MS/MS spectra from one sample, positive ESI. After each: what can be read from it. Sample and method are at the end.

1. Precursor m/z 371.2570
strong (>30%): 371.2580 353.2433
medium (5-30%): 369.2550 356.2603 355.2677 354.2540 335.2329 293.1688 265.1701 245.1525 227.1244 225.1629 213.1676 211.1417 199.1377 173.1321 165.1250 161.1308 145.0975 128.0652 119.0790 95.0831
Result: Composition C24H35O3+; not identified further. tR 255 s.

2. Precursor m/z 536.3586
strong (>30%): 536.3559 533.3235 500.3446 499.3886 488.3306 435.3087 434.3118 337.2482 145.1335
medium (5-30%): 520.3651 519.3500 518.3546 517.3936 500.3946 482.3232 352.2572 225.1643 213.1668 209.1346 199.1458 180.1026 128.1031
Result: Fragments with one fitting formula: 145.1335 C7H17N2O+. tR 262 s.

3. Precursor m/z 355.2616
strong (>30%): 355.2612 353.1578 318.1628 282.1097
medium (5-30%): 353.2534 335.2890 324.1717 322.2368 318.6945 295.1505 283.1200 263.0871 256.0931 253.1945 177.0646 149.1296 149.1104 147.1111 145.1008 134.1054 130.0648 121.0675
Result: Ion formula probably C24H35O2+. A better scan would help confirm this. tR 262 s.

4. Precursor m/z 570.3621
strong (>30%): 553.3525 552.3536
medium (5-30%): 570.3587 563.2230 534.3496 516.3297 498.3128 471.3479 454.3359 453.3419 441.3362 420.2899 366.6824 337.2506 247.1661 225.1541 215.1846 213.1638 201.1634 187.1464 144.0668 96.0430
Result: Ion formula probably C30H52NO9+. tR 254 s.

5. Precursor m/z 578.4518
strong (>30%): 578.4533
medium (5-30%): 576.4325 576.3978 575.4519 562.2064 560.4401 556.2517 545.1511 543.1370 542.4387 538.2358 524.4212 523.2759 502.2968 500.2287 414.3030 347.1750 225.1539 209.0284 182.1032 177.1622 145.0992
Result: Neutral losses: H2O to 560.4401, 3 H2O to 524.4212. tR 251 s.

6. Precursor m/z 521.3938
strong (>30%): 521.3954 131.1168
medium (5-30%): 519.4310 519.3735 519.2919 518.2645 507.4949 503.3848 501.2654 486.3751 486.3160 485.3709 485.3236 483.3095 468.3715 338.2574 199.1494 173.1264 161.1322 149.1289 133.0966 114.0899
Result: Ion C30H53N2O5+, likely [M+H]+ of C30H52N2O5; structure open. Likely class: Steroids and steroid derivatives. Estimated probability 0.72. tR 261 s.
Ranked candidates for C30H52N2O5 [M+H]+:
CCCNC(=O)CCNC(=O)CCC(C)C1CCC2C3C(O)CC4CC(O)CCC4(C)C3CC(O)C12C: 17%
CC(=O)NCCCCNC(=O)CCC(C)C1CCC2C3C(O)C(O)C4CC(O)CCC4(C)C3CCC12C (in silico): 8%
CC(CCC(=O)N1CCN(CCO)CC1)C1CCC2C3C(O)CC4CC(O)CCC4(C)C3CC(O)C12C: 4%
not listed: 71%
Annotated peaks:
m/z 131.1168 C6H15N2O+
m/z 133.0966 C5H13N2O2+
m/z 149.1289 C6H17N2O2+
m/z 161.1322 C12H17+
m/z 468.3715 C30H48N2O2+•
m/z 485.3709 C30H49N2O3+ (2 H2O lost)
m/z 503.3848 C30H51N2O4+ (H2O lost)
m/z 521.3954 precursor

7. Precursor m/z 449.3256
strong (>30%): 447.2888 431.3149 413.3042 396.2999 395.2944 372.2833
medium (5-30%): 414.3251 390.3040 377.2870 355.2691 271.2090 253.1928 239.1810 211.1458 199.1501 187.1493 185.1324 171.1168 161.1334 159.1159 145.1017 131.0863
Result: Composition C27H45O5+; not identified further. tR 253 s.

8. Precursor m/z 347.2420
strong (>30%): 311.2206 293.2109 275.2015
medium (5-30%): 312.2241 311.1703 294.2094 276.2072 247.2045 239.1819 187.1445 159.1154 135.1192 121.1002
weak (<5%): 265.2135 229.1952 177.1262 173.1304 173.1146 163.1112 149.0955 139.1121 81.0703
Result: Ion C18H35O6+, likely [M+H]+ of C18H34O6; structure open. Estimated probability 0.90. tR 260 s.
Ranked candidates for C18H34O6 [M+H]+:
Phloionic acid, O=C(O)CCCCCCCC(O)C(O)CCCCCCCC(=O)O: 30%
not listed: 70%
Annotated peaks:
m/z 81.0703 C6H9+
m/z 121.1002 C9H13+
m/z 139.1121 C9H15O+
m/z 149.0955 C10H13O+
m/z 159.1154 C12H15+
m/z 163.1112 C11H15O+
m/z 247.2045 C17H27O+
m/z 293.2109 C18H29O3+ (3 H2O lost)
m/z 311.2206 C18H31O4+ (2 H2O lost)

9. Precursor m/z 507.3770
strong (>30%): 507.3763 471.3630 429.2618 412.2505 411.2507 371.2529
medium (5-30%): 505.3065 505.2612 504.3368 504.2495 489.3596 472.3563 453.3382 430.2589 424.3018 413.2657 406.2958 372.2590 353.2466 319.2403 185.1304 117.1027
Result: Not annotated. tR 256 s.

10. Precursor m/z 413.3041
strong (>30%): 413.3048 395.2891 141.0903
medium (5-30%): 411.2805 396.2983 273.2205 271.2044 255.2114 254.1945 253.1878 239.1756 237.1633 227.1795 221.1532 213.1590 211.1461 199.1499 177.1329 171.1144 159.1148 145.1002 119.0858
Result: Ion C27H41O3+, likely [M+H]+ of C27H40O3; structure open. tR 252 s.

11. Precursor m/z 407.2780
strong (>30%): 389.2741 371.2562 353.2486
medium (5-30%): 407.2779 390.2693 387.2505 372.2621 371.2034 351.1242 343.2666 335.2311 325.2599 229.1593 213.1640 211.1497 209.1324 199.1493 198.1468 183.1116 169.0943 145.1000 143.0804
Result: Composition C24H39O5+; not identified further. A better scan would help confirm this. tR 262 s.

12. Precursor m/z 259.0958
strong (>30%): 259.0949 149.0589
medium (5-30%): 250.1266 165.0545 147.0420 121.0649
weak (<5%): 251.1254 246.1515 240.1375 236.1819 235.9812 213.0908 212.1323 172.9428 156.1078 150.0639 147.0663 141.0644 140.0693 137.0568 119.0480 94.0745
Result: Ion C15H15O4+, likely [M+H]+ of C15H14O4; structure open. A better scan would help confirm this. Estimated probability 0.74. tR 263 s.
Ranked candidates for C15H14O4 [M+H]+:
Davidigenin, O=C(CCc1ccc(O)cc1)c1ccc(O)cc1O: 15%
not listed: 85%
Annotated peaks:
m/z 119.0480 C8H7O+
m/z 121.0649 C8H9O+
m/z 149.0589 C9H9O2+
m/z 165.0545 C9H9O3+ (C6H6O lost)
m/z 213.0908 C14H13O2+ (CH2O2 lost)
m/z 259.0949 precursor

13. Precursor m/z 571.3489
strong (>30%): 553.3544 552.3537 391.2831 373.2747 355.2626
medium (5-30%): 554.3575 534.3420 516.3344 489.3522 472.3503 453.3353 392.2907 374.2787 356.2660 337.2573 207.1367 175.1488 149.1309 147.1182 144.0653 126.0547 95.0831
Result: Fragments with one fitting formula: 144.0653 C6H10NO3+, 126.0547 C6H8NO2+. tR 250 s.

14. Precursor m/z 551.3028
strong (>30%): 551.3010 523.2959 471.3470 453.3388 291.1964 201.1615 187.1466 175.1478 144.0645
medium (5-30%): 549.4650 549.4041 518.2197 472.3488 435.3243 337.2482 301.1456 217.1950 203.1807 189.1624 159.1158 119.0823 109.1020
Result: Ion formula probably C30H47O7S+. tR 253 s.

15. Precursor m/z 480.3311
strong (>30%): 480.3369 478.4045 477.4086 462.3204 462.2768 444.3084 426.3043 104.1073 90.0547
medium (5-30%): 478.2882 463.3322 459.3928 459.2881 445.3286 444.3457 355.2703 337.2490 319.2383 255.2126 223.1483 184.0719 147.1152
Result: Neutral losses: H2O to 462.3204, 2 H2O to 444.3084. Fragments with one fitting formula: 104.1073 C5H14NO+, 90.0547 C3H8NO2+. tR 254 s.

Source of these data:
Species: Mus musculus
Acquired on: Bruker impact HD (Q-TOF)
Time: embryonic day 17.5
Material: feces
Title: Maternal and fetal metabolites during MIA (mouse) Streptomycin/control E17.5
